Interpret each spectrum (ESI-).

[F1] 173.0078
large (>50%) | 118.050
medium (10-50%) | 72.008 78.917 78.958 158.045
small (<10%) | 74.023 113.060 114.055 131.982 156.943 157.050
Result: The ion is C6H5O6-. A better scan would help confirm this. Much of the strong signal is not assigned to this ion. The spectrum may be mixed. Observed at 414 s. Collision energy 35.

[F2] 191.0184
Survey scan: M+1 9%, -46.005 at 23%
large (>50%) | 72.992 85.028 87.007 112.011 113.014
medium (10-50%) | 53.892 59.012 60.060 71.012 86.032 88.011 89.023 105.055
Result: Best ion formula, uncertain: C6H7O7-. Much of the strong signal is not assigned to this ion. Observed at 482 s. Collision energy 35.

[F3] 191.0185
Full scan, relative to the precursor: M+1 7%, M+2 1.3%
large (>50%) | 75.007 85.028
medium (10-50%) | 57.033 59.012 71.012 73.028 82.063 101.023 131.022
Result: Best ion formula, uncertain: C6H7O7-. A better scan would help confirm this. Observed at 319 s. Collision energy 35.

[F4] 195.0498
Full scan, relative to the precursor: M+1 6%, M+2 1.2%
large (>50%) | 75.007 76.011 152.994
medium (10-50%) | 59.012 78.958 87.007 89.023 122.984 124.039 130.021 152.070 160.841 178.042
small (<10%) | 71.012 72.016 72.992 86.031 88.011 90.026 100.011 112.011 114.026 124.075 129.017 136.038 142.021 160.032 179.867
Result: The ion is C6H11O7-. A better scan would help confirm this. Much of the strong signal is not assigned to this ion. Observed at 439 s. Collision energy 35.

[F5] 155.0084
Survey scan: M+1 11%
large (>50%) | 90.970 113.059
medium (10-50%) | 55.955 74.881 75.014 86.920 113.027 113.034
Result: Best ion formula, uncertain: C5H3N2O4-. A better scan would help confirm this. Much of the strong signal is not assigned to this ion. Observed at 318 s. Collision energy 35.

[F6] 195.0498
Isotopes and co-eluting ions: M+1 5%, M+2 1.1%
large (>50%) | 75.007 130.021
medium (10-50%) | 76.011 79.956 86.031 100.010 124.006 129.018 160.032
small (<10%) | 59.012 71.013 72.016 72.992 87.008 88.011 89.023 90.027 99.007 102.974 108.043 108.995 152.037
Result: The ion is C6H11O7-. Much of the strong signal is not assigned to this ion. Observed at 467 s. Collision energy 35.

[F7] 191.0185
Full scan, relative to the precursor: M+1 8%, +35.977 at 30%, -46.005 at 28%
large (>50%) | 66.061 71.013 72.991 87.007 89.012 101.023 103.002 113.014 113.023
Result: Best ion formula, uncertain: C6H7O7-. Much of the strong signal is not assigned to this ion. Observed at 458 s. Collision energy 35.

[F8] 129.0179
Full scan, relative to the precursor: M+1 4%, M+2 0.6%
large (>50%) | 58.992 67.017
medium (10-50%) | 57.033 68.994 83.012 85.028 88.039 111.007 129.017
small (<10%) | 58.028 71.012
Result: Neutral losses: H2O to 111.007, CO2 to 85.028, CH2O2 to 83.012. Observed at 495 s. Collision energy 35.

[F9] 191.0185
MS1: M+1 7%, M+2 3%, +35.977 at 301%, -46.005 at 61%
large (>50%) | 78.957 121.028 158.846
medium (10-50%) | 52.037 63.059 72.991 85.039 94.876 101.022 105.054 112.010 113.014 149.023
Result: The ion is C6H7O7-. A better scan would help confirm this. Much of the strong signal is not assigned to this ion. Observed at 433 s. Collision energy 35.

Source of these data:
Species: Mus musculus
Instrument: Thermo Q Exactive Orbitrap
Run details: genotype: wild type dam; time: embryonic day 10; health: normal pregnancy (euglycemic); material: fetal brain; treatment: 13C-glucose infusion of dam for 3 hours; chromatography: HILIC; SeQuant ZIC-HILIC (150 x 2.1mm,5um)
Study: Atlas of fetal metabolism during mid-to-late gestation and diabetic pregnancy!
